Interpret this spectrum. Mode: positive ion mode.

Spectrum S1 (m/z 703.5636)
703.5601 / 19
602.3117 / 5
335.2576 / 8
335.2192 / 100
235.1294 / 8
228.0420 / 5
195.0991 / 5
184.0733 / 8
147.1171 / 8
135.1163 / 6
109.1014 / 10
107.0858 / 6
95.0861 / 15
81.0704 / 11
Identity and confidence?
Ion formula probably C45H76NaO4+. RT = 23.1 min

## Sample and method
Source: Homo sapiens
Acquired on: Q Exactive Plus
Study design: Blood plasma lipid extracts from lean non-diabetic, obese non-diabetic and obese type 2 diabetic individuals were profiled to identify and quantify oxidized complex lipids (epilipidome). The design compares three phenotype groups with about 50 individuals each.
Material: blood plasma
Extract: MTBE/methanol
Dataset: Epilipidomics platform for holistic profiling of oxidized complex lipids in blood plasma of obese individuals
